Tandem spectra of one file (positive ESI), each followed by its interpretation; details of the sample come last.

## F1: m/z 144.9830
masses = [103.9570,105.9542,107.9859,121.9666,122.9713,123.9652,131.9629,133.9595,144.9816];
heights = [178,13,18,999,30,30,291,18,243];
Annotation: Reads as inorganic or metal-containing ion. A better scan would help confirm this. Estimated probability 0.56. Retention time: 8.5 min.

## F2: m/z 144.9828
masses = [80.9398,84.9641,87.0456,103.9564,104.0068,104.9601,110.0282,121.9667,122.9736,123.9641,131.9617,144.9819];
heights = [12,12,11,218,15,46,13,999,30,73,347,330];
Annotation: Tentative composition C5H2N2NaS+. The call may need more than this one scan. Some main peaks are unassigned, so the spectrum may be mixed. Retention time: 8.5 min.

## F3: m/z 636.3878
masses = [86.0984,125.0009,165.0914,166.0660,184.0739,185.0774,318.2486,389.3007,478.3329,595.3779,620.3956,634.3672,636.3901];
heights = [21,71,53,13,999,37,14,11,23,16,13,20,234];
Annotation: Tentative composition C31H59NO10P+. Retention time: 8.5 min.
Peaks:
m/z 125.0009 C2H6O4P+
m/z 165.0914 C10H13O2+
m/z 184.0739 C5H15NO4P+
m/z 636.3901 C31H59NO10P+ (precursor)

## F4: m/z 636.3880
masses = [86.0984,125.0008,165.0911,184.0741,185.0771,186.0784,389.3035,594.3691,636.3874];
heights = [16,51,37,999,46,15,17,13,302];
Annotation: Tentative composition C31H59NO10P+. Retention time: 8.6 min.
Peaks:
m/z 125.0008 C2H6O4P+
m/z 184.0741 C5H15NO4P+
m/z 636.3874 C31H59NO10P+ (precursor)

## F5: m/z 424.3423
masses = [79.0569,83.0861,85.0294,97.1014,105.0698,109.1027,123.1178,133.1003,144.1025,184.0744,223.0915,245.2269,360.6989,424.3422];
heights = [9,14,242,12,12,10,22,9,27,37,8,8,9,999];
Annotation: The ion is C25H46NO4+. Class: Fatty Acyls. Estimated probability 1.00. Retention time: 8.6 min.
Peaks:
m/z 83.0861 C6H11+
m/z 85.0294 C4H5O2+
m/z 97.1014 C7H13+
m/z 105.0698 C8H9+
m/z 123.1178 C9H15+
m/z 144.1025 C7H14NO2+
m/z 184.0744 C9H12O4+•
m/z 424.3422 C25H46NO4+ (precursor)

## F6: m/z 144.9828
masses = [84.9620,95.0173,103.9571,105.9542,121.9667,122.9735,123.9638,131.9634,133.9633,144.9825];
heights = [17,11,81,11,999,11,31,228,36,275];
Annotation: Tentative composition C5H2N2NaS+. The call may need more than this one scan. Some main peaks are unassigned, so the spectrum may be mixed. Retention time: 8.6 min.

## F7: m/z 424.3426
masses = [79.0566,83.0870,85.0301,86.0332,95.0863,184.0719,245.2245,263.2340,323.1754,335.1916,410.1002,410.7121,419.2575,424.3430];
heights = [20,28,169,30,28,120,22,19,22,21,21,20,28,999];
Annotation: Small ions: 95.0863 C7H11+. Formula: undetermined. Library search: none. Retention time: 8.6 min.

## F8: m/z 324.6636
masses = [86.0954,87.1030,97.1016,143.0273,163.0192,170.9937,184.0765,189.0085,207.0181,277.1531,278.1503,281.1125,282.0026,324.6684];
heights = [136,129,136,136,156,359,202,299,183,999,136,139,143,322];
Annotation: Small ions: 97.1016 C7H13+. Formula: undetermined. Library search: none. Retention time: 8.7 min.

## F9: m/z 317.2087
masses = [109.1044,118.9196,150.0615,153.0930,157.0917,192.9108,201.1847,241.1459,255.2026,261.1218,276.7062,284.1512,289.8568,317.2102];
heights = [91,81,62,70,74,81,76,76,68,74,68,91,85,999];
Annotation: The ion is C18H30NaO3+. This ion alone may not settle the call. Retention time: 8.7 min.

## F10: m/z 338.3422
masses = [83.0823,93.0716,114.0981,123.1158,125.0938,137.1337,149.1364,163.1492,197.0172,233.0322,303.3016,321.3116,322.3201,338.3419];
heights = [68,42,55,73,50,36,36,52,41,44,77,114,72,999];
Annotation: Tentative composition C22H44NO+. Retention time: 8.7 min.

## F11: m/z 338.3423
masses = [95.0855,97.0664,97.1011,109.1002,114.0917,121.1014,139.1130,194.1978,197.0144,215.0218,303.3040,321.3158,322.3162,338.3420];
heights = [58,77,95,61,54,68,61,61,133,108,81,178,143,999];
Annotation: Likely the lipid FA 22:1 amide (C22H43NO, [M+H]+). Retention time: 8.7 min.

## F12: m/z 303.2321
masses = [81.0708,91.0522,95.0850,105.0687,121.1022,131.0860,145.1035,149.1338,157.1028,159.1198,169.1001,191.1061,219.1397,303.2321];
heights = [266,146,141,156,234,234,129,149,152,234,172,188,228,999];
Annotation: The ion is C20H31O2+. Retention time: 8.8 min.

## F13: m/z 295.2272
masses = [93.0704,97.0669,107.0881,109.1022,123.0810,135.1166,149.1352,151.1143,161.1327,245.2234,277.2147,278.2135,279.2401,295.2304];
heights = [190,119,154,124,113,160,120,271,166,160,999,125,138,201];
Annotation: The ion is C18H31O3+. Retention time: 8.9 min.

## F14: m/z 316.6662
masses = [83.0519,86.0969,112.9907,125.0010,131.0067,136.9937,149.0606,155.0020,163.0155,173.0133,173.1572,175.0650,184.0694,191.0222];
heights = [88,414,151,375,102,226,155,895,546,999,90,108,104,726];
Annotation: Small ions: 86.0969 C5H12N+. Commonly read as 86.0969 (leucine or isoleucine immonium), though other structures fit. Formula: undetermined. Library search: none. Retention time: 8.9 min.

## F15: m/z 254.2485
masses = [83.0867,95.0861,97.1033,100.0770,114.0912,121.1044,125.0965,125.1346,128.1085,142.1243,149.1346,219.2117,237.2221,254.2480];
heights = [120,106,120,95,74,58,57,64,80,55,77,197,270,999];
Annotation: Ion C16H32NO+, likely [M+H]+ of C16H31NO; structure open. Estimated probability 0.74. Retention time: 9.3 min.
Peaks:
m/z 83.0867 C6H11+
m/z 95.0861 C7H11+
m/z 100.0770 C5H10NO+
m/z 114.0912 C6H12NO+
m/z 125.0965 C8H13O+
m/z 128.1085 C7H14NO+
m/z 142.1243 C8H16NO+
m/z 219.2117 C16H27+ loss of H2O + NH3
m/z 237.2221 C16H29O+ loss of NH3
m/z 254.2480 C16H32NO+ (precursor)

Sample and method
Organism or sample type: Mus musculus
Instrument: maXis 4G
Preparation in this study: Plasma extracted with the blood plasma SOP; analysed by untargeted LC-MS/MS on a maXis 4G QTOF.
Sample metadata: group: germ-free mouse
Project: Nobel twin study blood plasma
